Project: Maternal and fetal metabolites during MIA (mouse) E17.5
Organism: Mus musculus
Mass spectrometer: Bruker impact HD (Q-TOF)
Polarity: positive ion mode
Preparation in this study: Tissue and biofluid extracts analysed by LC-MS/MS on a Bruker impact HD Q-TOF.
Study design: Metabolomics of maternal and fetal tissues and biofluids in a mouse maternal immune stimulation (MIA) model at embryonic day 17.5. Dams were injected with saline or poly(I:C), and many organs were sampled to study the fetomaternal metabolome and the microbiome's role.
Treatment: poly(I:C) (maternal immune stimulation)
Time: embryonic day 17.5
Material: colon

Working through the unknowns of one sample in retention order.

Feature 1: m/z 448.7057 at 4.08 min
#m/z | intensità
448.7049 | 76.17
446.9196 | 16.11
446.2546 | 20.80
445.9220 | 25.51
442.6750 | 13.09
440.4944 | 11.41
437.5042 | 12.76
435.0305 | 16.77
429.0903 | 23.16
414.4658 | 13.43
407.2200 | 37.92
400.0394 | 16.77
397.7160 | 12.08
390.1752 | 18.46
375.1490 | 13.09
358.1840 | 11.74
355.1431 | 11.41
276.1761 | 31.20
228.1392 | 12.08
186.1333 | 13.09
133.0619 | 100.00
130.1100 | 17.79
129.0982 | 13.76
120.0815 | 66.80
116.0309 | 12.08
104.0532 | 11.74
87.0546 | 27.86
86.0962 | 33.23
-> Small ions: 120.0815 C8H10N+, 86.0962 C5H12N+. Commonly read as 120.0815 (phenylalanine immonium), 86.0962 (leucine or isoleucine immonium), though other structures fit. No formula scored well. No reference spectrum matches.

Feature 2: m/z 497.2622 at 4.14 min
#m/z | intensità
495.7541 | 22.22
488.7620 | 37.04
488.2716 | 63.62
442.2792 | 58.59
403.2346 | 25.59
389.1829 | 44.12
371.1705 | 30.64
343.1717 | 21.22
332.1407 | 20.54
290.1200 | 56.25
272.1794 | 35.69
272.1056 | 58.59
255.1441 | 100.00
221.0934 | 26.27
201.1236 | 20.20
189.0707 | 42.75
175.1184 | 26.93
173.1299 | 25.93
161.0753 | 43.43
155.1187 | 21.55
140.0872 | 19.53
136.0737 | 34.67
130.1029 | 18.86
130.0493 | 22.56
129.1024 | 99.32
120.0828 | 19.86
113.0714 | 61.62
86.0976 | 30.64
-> Small ions: 155.1187 C8H15N2O+, 113.0714 C5H9N2O+, 86.0976 C5H12N+. Commonly read as 86.0976 (leucine or isoleucine immonium), though other structures fit. No formula scored well. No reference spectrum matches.

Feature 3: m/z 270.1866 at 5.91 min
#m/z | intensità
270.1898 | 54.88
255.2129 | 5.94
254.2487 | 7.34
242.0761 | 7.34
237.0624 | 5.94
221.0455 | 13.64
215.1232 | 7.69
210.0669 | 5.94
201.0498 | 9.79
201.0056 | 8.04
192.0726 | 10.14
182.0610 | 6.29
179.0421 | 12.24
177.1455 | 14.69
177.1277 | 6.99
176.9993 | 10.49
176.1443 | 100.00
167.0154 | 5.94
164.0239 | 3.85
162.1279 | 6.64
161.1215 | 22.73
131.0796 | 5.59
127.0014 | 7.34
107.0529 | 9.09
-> Small ions: 162.1279 C11H16N+. Tentative formulas, best first: C18H24NO+ (score 0.49, explains 30%). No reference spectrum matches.

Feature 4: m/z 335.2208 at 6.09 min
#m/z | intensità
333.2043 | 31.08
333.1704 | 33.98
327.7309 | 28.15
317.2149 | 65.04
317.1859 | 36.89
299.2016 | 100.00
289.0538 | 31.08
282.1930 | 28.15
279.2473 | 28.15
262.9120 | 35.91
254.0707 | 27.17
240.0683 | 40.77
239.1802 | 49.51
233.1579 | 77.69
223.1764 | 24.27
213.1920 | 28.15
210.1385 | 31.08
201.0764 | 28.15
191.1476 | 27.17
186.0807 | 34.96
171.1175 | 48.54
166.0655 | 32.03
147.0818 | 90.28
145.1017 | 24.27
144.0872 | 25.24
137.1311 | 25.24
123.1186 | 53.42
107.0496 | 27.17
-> Precursor loses 2 H2O to 299.2016. Small ions: 171.1175 C13H15+, 145.1017 C11H13+. No formula scored well. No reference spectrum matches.

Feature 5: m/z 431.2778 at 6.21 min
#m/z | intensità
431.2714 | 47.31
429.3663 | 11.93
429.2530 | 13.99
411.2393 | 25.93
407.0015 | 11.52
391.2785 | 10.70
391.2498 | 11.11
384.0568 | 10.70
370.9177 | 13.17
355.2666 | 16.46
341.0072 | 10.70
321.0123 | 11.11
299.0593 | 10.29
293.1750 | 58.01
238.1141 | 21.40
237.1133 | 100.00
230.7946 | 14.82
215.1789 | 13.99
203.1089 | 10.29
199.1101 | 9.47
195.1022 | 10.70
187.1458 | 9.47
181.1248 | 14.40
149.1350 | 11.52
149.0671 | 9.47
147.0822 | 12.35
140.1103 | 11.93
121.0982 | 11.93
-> Fragments: 355.2666 C24H35O2+, 237.1133 C13H17O4+, 199.1101 C12H16NaO+, 195.1022 C11H15O3+, 147.0822 C10H11O+. Best ion formula, uncertain: C24H40NaO5+.

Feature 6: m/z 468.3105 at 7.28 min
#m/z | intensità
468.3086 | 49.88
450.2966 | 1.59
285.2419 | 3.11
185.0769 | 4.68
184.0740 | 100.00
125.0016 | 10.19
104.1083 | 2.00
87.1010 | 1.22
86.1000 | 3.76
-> The ion is C22H47NO7P+. Class: Glycerophospholipids. This scan alone may not settle the call. Confidence 0.92.

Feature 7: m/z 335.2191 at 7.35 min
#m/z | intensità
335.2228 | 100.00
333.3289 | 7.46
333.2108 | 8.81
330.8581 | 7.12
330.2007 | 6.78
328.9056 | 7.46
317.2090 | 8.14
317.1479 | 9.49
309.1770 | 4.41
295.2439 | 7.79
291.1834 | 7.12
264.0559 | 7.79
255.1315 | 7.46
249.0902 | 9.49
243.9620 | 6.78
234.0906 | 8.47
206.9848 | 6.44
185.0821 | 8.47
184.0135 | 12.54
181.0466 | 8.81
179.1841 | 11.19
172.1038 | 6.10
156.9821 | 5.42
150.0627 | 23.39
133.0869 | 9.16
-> Precursor loses H2O to 317.2090. Small ions: 133.0869 C6H13O3+. Commonly read as 133.0869 (polyethylene glycol unit), though other structures fit. No formula scored well. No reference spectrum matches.

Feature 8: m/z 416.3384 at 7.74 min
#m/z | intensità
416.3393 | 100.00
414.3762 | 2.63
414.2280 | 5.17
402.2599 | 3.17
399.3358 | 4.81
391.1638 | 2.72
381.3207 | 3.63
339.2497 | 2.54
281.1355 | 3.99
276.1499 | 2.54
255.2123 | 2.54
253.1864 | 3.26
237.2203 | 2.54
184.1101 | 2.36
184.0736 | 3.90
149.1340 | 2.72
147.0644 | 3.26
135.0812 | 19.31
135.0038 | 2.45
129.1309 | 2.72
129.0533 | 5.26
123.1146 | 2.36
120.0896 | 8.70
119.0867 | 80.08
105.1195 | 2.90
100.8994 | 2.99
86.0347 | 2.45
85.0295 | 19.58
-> Best ion formula, uncertain: C23H46NO5+. This scan alone may not settle the call. Confidence 0.71.
